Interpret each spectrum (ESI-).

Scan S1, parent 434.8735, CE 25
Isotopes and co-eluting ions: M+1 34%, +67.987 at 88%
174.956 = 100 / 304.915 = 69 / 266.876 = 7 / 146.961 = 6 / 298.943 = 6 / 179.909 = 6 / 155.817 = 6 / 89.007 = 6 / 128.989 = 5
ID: Reads as inorganic or metal-containing ion. Observed at 1311 s.

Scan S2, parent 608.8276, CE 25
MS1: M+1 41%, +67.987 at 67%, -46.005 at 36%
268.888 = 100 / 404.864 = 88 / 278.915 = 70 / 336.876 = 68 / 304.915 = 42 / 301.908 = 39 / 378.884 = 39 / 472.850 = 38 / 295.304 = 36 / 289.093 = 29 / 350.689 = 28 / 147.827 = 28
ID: Reads as inorganic or metal-containing ion. Observed at 1318 s.

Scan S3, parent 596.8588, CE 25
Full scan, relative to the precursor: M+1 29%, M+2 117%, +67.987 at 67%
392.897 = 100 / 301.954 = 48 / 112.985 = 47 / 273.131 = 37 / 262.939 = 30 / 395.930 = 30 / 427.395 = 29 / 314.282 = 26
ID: Reads as inorganic or metal-containing ion. Observed at 1318 s.

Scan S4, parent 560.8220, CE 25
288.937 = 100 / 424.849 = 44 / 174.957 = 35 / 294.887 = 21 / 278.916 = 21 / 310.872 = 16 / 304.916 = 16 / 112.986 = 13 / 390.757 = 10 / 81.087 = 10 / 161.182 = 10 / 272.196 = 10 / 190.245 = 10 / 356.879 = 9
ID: Reads as inorganic or metal-containing ion. The spectrum may be mixed. Observed at 1325 s.

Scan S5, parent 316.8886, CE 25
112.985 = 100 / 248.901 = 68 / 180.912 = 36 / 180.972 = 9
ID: Reads as inorganic or metal-containing ion. The spectrum may be mixed. Observed at 1328 s.

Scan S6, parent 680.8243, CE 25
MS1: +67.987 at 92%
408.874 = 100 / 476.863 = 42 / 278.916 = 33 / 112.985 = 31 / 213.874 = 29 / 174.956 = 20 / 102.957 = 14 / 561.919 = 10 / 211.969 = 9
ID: Reads as inorganic or metal-containing ion. Observed at 1330 s.

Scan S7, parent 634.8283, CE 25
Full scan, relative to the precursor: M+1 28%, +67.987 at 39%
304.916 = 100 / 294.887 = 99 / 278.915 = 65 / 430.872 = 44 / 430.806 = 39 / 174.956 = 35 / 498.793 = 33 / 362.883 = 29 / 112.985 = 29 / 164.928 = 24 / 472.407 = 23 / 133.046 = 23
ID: Reads as inorganic or metal-containing ion. Observed at 1331 s.

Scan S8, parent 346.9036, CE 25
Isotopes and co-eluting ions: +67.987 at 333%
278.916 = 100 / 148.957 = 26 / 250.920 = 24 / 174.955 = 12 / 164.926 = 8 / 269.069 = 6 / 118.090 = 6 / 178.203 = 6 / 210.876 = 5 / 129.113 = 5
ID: Reads as inorganic or metal-containing ion. Observed at 1332 s.

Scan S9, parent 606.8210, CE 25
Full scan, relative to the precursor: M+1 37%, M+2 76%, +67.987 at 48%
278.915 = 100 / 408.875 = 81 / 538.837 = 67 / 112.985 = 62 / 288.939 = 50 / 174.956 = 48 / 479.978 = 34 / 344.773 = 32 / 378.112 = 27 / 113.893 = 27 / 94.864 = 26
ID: Reads as inorganic or metal-containing ion. Observed at 1335 s.

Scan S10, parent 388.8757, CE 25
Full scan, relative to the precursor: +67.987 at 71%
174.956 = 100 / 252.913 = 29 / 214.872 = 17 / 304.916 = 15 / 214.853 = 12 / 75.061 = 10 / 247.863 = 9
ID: Reads as inorganic or metal-containing ion. Observed at 1336 s.

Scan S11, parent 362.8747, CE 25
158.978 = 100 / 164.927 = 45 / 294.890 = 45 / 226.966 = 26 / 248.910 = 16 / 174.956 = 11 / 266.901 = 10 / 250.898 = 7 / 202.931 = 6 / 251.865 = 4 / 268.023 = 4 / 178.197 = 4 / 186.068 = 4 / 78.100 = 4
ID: Reads as inorganic or metal-containing ion. The spectrum may be mixed. Observed at 1337 s.

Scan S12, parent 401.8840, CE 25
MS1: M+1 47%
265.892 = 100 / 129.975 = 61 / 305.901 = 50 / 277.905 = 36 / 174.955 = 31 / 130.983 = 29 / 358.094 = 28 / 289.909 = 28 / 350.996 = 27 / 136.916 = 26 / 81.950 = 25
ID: Reads as inorganic or metal-containing ion. Observed at 1345 s.

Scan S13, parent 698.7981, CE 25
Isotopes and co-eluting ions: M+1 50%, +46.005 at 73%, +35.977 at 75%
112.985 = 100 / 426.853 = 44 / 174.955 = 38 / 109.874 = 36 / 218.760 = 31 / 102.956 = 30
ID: Reads as inorganic or metal-containing ion. Observed at 1351 s.

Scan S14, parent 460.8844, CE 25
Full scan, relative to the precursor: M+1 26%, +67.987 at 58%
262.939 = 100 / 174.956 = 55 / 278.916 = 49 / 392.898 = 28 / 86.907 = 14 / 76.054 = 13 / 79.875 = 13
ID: Reads as inorganic or metal-containing ion. Observed at 1354 s.

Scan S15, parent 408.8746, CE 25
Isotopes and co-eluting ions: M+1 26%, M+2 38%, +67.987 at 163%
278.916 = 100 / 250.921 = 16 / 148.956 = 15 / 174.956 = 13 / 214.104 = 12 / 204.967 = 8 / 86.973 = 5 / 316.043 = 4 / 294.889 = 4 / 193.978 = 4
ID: Reads as inorganic or metal-containing ion. Observed at 1368 s.

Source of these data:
Source: Homo sapiens
Mass spectrometer: ABI Sciex 6600 TripleTOF
This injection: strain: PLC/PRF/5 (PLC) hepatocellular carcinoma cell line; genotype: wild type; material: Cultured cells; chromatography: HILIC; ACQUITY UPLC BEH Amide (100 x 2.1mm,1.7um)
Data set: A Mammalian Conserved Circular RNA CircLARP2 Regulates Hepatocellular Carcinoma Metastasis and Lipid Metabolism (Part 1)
